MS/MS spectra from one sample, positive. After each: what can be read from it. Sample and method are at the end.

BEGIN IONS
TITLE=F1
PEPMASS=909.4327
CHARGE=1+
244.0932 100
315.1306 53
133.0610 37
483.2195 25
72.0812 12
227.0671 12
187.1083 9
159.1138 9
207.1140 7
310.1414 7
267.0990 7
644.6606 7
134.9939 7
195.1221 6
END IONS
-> Ion formula probably C39H61N10O15+. (p = 0.54). It comes off at 176 s.
Peak formulas, by exact mass: 72.0812 = C4H10N+; 133.0610 = C4H9N2O3+; 159.1138 = C7H15N2O2+; 187.1083 = C8H15N2O3+; 195.1221 = C8H19O5+; 207.1140 = C11H15N2O2+; 244.0932 = C9H14N3O5+; 267.0990 = C13H11N6O+; 310.1414 = C15H16N7O+

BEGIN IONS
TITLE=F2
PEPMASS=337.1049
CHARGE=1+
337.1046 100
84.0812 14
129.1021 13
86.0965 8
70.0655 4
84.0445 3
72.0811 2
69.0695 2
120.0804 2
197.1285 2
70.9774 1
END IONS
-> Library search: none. No confident formula. By mass alone: 129.1021 C6H13N2O+, 120.0804 C8H10N+, 86.0965 C5H12N+, 84.0812 C5H10N+, 84.0445 C4H6NO+, 72.0811 C4H10N+, 70.0655 C4H8N+, 69.0695 C5H9+. Often a marker: 86.0965 (leucine or isoleucine immonium), 84.0812 (lysine or pipecolate immonium), 84.0445 (glutamate or glutamine fragment); isomers are possible. It comes off at 184 s.

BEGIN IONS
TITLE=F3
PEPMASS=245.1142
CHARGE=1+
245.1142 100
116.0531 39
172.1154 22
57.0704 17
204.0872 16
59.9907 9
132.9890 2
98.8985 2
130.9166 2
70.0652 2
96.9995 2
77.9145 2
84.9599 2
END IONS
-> Ion formula probably C11H21N2S2+. (p = 0.84). It comes off at 193 s.
Peak formulas, by exact mass: 57.0704 = C4H9+; 59.9907 = CH2NS+; 70.0652 = C4H8N+; 116.0531 = C5H10NS+; 132.9890 = C3H5N2S2+; 172.1154 = C9H18NS+ (loss of C2H3NS); 204.0872 = C9H18NS2+ (loss of C2H3N); 245.1142 = C11H21N2S2+ (precursor)

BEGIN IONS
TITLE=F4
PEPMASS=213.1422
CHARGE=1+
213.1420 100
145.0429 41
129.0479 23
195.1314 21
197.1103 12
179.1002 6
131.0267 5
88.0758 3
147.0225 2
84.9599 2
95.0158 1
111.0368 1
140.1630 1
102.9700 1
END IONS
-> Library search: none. No confident formula. Precursor loses H2O to 195.1314. It comes off at 213 s.

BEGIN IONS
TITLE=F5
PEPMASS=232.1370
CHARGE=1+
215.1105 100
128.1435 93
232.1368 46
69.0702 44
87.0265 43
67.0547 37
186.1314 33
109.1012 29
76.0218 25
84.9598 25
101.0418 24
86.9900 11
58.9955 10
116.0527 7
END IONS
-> [M+H]+ of C11H21NO2S; best candidate, uncertain: 2-heptyl-1,3-thiazolidine-4-carboxylic acid, CCCCCCCC1NC(C(=O)O)CS1. (p = 0.52). It comes off at 236 s.
Peak formulas, by exact mass: 58.9955 = C2H3S+; 67.0547 = C5H7+; 69.0702 = C5H9+; 76.0218 = C2H6NS+; 86.9900 = C3H3OS+; 87.0265 = C4H7S+; 101.0418 = C5H9S+; 109.1012 = C8H13+; 116.0527 = C5H10NS+; 128.1435 = C8H18N+; 186.1314 = C10H20NS+ (loss of CH2O2); 215.1105 = C11H19O2S+ (loss of NH3); 232.1368 = C11H22NO2S+ (precursor)
Chance of each structure for C11H21NO2S [M+H]+: 52% 2-heptyl-1,3-thiazolidine-4-carboxylic acid, CCCCCCCC1NC(C(=O)O)CS1; 6% 2-heptan-3-yl-1,3-thiazolidine-4-carboxylic acid, CCCCC(CC)C1NC(C(=O)O)CS1; 42% not listed

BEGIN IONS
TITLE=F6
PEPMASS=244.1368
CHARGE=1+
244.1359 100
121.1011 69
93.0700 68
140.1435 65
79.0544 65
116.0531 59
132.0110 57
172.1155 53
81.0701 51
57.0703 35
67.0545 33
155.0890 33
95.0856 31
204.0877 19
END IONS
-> C12H22NO2S+; most likely C12H21NO2S as [M+H]+. No structure assigned. (p = 0.81). It comes off at 246 s.
Peak formulas, by exact mass: 57.0703 = C4H9+; 67.0545 = C5H7+; 79.0544 = C6H7+; 81.0701 = C6H9+; 93.0700 = C7H9+; 95.0856 = C7H11+; 116.0531 = C5H10NS+; 121.1011 = C9H13+; 132.0110 = C4H6NO2S+; 140.1435 = C9H18N+; 155.0890 = C9H15S+ (loss of C3H7NO2); 172.1155 = C9H18NS+ (loss of C3H4O2); 244.1359 = C12H22NO2S+ (precursor)
Chance of each structure for C12H21NO2S [M+H]+: 17% CCCCCC=CCC1NC(C(=O)O)CS1 (in silico); 4% CC(C)=CCCC(C)C1NC(C(=O)O)CS1; 79% not listed

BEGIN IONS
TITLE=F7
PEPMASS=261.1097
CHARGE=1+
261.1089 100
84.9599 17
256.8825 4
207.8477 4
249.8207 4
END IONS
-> Ion formula probably C13H18NaO4+. A better scan would help confirm this. It comes off at 253 s.

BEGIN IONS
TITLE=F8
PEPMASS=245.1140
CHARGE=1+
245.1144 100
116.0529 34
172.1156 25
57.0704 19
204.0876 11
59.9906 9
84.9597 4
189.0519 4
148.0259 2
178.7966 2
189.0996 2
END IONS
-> Ion formula probably C11H21N2S2+. (p = 0.84). It comes off at 266 s.
Peak formulas, by exact mass: 57.0704 = C4H9+; 59.9906 = CH2NS+; 116.0529 = C5H10NS+; 148.0259 = C5H10NS2+ (loss of C6H11N); 172.1156 = C9H18NS+ (loss of C2H3NS); 189.0519 = C7H13N2S2+ (loss of C4H8); 204.0876 = C9H18NS2+ (loss of C2H3N); 245.1144 = C11H21N2S2+ (precursor)

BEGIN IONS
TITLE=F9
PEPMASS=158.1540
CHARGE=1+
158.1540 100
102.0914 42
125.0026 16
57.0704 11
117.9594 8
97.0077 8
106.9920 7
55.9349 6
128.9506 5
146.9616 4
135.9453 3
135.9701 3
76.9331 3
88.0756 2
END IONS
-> C9H20NO+; most likely C9H19NO as [M+H]+. No structure assigned. (p = 0.88). It comes off at 274 s.
Peak formulas, by exact mass: 57.0704 = C4H9+; 88.0756 = C4H10NO+ (loss of C5H10); 102.0914 = C5H12NO+ (loss of C4H8); 158.1540 = C9H20NO+ (precursor)
Chance of each structure for C9H19NO [M+H]+: 6% 3-methyl-N-(2-methylpropyl)butanamide, CC(C)CNC(=O)CC(C)C; 6% N-(2-methylpropyl)pentanamide, CCCCC(=O)NCC(C)C; 5% N,N-dibutylformamide, CCCCN(C=O)CCCC; 83% not listed

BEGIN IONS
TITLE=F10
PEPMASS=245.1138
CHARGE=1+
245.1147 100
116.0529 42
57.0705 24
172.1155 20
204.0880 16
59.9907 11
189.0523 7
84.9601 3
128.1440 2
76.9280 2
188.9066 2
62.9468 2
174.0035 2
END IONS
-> Ion formula probably C11H21N2S2+. (p = 0.84). It comes off at 298 s.
Peak formulas, by exact mass: 57.0705 = C4H9+; 59.9907 = CH2NS+; 116.0529 = C5H10NS+; 128.1440 = C8H18N+; 172.1155 = C9H18NS+ (loss of C2H3NS); 189.0523 = C7H13N2S2+ (loss of C4H8); 204.0880 = C9H18NS2+ (loss of C2H3N); 245.1147 = C11H21N2S2+ (precursor)

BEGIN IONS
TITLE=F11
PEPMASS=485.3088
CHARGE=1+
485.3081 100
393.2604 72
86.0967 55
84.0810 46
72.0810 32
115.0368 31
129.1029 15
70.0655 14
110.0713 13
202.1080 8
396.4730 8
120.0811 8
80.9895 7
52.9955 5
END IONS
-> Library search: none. No confident formula. By mass alone: 129.1029 C6H13N2O+, 120.0811 C8H10N+, 110.0713 C5H8N3+, 86.0967 C5H12N+, 84.0810 C5H10N+, 72.0810 C4H10N+, 70.0655 C4H8N+. Often a marker: 110.0713 (histidine immonium), 86.0967 (leucine or isoleucine immonium), 84.0810 (lysine or pipecolate immonium); isomers are possible. It comes off at 315 s.

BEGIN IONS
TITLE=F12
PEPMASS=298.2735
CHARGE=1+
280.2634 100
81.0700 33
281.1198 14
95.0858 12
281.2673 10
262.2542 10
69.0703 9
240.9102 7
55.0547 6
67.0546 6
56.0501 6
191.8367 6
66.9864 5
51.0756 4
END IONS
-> A weak lead: SPB 18:2;O2, C18H35NO2, [M+H]+. (p = 0.60). It comes off at 325 s.
Peak formulas, by exact mass: 55.0547 = C4H7+; 56.0501 = C3H6N+; 67.0546 = C5H7+; 69.0703 = C5H9+; 81.0700 = C6H9+; 95.0858 = C7H11+; 262.2542 = C18H32N+ (loss of 2 H2O); 280.2634 = C18H34NO+ (loss of H2O)

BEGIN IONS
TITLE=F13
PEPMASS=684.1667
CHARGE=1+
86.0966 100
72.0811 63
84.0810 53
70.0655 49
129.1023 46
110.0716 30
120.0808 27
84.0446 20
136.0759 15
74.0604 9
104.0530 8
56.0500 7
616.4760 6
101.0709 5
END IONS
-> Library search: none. No confident formula. By mass alone: 136.0759 C8H10NO+, 129.1023 C6H13N2O+, 120.0808 C8H10N+, 110.0716 C5H8N3+, 101.0709 C4H9N2O+, 86.0966 C5H12N+, 84.0810 C5H10N+, 84.0446 C4H6NO+, 74.0604 C3H8NO+, 72.0811 C4H10N+, 70.0655 C4H8N+, 56.0500 C3H6N+. Often a marker: 136.0759 (tyrosine immonium), 120.0808 (phenylalanine immonium), 110.0716 (histidine immonium); isomers are possible. It comes off at 326 s.

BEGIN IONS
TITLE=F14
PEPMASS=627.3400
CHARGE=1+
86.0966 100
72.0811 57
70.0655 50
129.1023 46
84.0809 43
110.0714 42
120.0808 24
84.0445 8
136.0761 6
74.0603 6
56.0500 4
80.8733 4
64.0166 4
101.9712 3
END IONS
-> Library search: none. No confident formula. By mass alone: 136.0761 C8H10NO+, 129.1023 C6H13N2O+, 120.0808 C8H10N+, 110.0714 C5H8N3+, 86.0966 C5H12N+, 84.0809 C5H10N+, 84.0445 C4H6NO+, 74.0603 C3H8NO+, 72.0811 C4H10N+, 70.0655 C4H8N+. Often a marker: 120.0808 (phenylalanine immonium), 110.0714 (histidine immonium), 86.0966 (leucine or isoleucine immonium); isomers are possible. It comes off at 327 s.

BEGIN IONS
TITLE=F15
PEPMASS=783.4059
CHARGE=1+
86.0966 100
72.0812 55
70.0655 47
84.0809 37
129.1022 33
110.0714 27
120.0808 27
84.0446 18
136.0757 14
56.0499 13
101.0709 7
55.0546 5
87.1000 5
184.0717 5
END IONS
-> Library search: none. No confident formula. By mass alone: 136.0757 C8H10NO+, 129.1022 C6H13N2O+, 120.0808 C8H10N+, 110.0714 C5H8N3+, 101.0709 C4H9N2O+, 86.0966 C5H12N+, 84.0809 C5H10N+, 84.0446 C4H6NO+, 72.0812 C4H10N+, 70.0655 C4H8N+, 56.0499 C3H6N+, 55.0546 C4H7+. Often a marker: 120.0808 (phenylalanine immonium), 110.0714 (histidine immonium), 84.0809 (lysine or pipecolate immonium); isomers are possible. It comes off at 328 s.

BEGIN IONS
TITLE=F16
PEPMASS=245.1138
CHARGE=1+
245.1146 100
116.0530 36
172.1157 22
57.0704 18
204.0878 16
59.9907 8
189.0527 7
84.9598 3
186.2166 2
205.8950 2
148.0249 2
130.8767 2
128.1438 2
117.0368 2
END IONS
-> Ion formula probably C11H21N2S2+. (p = 0.84). It comes off at 330 s.
Peak formulas, by exact mass: 57.0704 = C4H9+; 59.9907 = CH2NS+; 116.0530 = C5H10NS+; 128.1438 = C8H18N+; 148.0249 = C5H10NS2+ (loss of C6H11N); 172.1157 = C9H18NS+ (loss of C2H3NS); 204.0878 = C9H18NS2+ (loss of C2H3N); 245.1146 = C11H21N2S2+ (precursor)

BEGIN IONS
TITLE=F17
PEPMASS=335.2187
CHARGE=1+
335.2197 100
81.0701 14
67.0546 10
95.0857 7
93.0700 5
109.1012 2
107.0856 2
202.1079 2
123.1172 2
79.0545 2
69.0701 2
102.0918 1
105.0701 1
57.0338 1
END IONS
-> C18H32NaO4+; most likely C18H32O4 as [M+Na]+. No structure assigned. (p = 0.73). It comes off at 337 s.
Peak formulas, by exact mass: 57.0338 = C3H5O+; 67.0546 = C5H7+; 69.0701 = C5H9+; 79.0545 = C6H7+; 81.0701 = C6H9+; 93.0700 = C7H9+; 95.0857 = C7H11+; 105.0701 = C8H9+; 107.0856 = C8H11+; 109.1012 = C8H13+; 123.1172 = C9H15+; 335.2197 = C18H32NaO4+ (precursor)

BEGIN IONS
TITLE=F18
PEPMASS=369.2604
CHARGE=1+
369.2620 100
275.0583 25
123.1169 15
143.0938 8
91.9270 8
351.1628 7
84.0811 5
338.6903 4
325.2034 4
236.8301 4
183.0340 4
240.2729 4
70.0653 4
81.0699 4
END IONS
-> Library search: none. No confident formula. By mass alone: 123.1169 C9H15+, 84.0811 C5H10N+, 81.0699 C6H9+, 70.0653 C4H8N+. Often a marker: 84.0811 (lysine or pipecolate immonium); isomers are possible. It comes off at 337 s.

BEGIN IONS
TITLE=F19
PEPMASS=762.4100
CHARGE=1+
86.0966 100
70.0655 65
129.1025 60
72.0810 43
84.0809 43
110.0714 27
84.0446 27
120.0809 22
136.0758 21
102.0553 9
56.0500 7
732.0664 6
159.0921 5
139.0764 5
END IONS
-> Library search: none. No confident formula. By mass alone: 159.0921 C10H11N2+, 136.0758 C8H10NO+, 129.1025 C6H13N2O+, 120.0809 C8H10N+, 110.0714 C5H8N3+, 102.0553 C4H8NO2+, 86.0966 C5H12N+, 84.0809 C5H10N+, 84.0446 C4H6NO+, 72.0810 C4H10N+, 70.0655 C4H8N+, 56.0500 C3H6N+. Often a marker: 136.0758 (tyrosine immonium), 120.0809 (phenylalanine immonium), 110.0714 (histidine immonium); isomers are possible. It comes off at 337 s.

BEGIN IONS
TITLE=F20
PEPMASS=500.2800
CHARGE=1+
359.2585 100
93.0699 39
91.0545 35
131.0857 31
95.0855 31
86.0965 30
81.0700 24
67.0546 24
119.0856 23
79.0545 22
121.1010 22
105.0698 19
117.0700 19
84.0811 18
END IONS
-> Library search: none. Candidate ion formulas, none certain: C32H38NO4+ (93% of fragment height). By mass alone: 131.0857 C10H11+, 121.1010 C9H13+, 119.0856 C9H11+, 117.0700 C9H9+, 105.0698 C8H9+, 95.0855 C7H11+, 93.0699 C7H9+, 91.0545 C7H7+, 86.0965 C5H12N+, 84.0811 C5H10N+, 81.0700 C6H9+, 79.0545 C6H7+, 67.0546 C5H7+. Often a marker: 91.0545 (benzyl or tropylium), 86.0965 (leucine or isoleucine immonium), 84.0811 (lysine or pipecolate immonium); isomers are possible. It comes off at 339 s.

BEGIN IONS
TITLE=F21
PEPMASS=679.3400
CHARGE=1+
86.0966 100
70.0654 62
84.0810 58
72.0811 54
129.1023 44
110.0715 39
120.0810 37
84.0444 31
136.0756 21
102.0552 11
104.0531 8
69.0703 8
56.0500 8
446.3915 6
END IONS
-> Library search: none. Candidate ion formulas, none certain: C29H51N4O14+ (90% of fragment height). By mass alone: 136.0756 C8H10NO+, 129.1023 C6H13N2O+, 120.0810 C8H10N+, 110.0715 C5H8N3+, 102.0552 C4H8NO2+, 86.0966 C5H12N+, 84.0810 C5H10N+, 84.0444 C4H6NO+, 72.0811 C4H10N+, 70.0654 C4H8N+, 69.0703 C5H9+, 56.0500 C3H6N+. Often a marker: 136.0756 (tyrosine immonium), 120.0810 (phenylalanine immonium), 110.0715 (histidine immonium); isomers are possible. It comes off at 340 s.

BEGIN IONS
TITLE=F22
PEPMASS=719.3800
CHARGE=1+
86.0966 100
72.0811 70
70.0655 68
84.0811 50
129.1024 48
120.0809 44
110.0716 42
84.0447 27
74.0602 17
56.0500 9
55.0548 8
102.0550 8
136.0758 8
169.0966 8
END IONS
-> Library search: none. No confident formula. By mass alone: 136.0758 C8H10NO+, 129.1024 C6H13N2O+, 120.0809 C8H10N+, 110.0716 C5H8N3+, 102.0550 C4H8NO2+, 86.0966 C5H12N+, 84.0811 C5H10N+, 84.0447 C4H6NO+, 74.0602 C3H8NO+, 72.0811 C4H10N+, 70.0655 C4H8N+, 56.0500 C3H6N+, 55.0548 C4H7+. Often a marker: 120.0809 (phenylalanine immonium), 110.0716 (histidine immonium), 86.0966 (leucine or isoleucine immonium); isomers are possible. It comes off at 342 s.

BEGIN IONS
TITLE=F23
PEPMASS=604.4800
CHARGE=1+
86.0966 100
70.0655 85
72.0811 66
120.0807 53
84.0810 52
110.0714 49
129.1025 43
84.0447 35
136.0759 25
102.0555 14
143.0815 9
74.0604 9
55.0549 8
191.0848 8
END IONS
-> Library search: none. No confident formula. By mass alone: 143.0815 C6H11N2O2+, 136.0759 C8H10NO+, 129.1025 C6H13N2O+, 120.0807 C8H10N+, 110.0714 C5H8N3+, 102.0555 C4H8NO2+, 86.0966 C5H12N+, 84.0810 C5H10N+, 84.0447 C4H6NO+, 74.0604 C3H8NO+, 72.0811 C4H10N+, 70.0655 C4H8N+. Often a marker: 136.0759 (tyrosine immonium), 120.0807 (phenylalanine immonium), 110.0714 (histidine immonium); isomers are possible. It comes off at 348 s.

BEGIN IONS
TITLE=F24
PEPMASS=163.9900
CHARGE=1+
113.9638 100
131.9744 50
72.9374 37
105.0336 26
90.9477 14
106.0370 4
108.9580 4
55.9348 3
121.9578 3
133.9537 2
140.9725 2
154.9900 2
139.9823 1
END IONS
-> Likely inorganic or metal-containing ion. (p = 0.80). It comes off at 351 s.

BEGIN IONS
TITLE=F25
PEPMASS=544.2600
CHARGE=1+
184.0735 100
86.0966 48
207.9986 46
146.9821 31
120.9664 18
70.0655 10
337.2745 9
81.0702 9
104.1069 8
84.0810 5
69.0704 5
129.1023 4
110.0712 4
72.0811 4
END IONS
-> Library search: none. No confident formula. By mass alone: 104.1069 C5H14NO+, 86.0966 C5H12N+, 84.0810 C5H10N+, 81.0702 C6H9+, 70.0655 C4H8N+, 69.0704 C5H9+. It comes off at 354 s.

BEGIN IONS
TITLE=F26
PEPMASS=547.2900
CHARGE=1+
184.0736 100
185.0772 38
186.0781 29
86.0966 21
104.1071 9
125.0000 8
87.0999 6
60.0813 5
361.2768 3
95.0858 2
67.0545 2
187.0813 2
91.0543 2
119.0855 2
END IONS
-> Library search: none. No confident formula. By mass alone: 104.1071 C5H14NO+, 86.0966 C5H12N+, 60.0813 C3H10N+. It comes off at 358 s.

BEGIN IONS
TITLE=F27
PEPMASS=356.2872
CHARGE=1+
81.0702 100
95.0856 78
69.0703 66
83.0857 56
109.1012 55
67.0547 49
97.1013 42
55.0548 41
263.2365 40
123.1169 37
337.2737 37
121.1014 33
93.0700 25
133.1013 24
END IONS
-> Probably MG 18:2, C21H38O4, as [M+H]+. The selected precursor is its M+1 isotope peak. (p = 0.72). It comes off at 361 s.

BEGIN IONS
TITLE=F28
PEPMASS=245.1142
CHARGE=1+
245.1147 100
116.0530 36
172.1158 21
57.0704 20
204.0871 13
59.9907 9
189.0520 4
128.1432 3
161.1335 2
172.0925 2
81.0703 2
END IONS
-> Ion formula probably C11H21N2S2+. (p = 0.84). It comes off at 364 s.
Peak formulas, by exact mass: 57.0704 = C4H9+; 59.9907 = CH2NS+; 81.0703 = C6H9+; 116.0530 = C5H10NS+; 128.1432 = C8H18N+; 172.1158 = C9H18NS+ (loss of C2H3NS); 189.0520 = C7H13N2S2+ (loss of C4H8); 204.0871 = C9H18NS2+ (loss of C2H3N); 245.1147 = C11H21N2S2+ (precursor)

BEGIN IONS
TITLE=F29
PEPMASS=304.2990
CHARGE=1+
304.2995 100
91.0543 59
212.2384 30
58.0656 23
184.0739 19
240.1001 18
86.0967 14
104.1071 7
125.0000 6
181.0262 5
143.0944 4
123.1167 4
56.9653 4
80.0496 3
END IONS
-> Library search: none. No confident formula. By mass alone: 123.1167 C9H15+, 104.1071 C5H14NO+, 91.0543 C7H7+, 86.0967 C5H12N+, 80.0496 C5H6N+, 58.0656 C3H8N+. Often a marker: 91.0543 (benzyl or tropylium); isomers are possible. It comes off at 366 s.

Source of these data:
Sample origin: Mus musculus
Mass spectrometer: Q Exactive
Material: ileum
Extract: methanol-water (1:1)
Method: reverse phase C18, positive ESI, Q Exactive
Data set: ABX 3D Mouse Plates 1-16
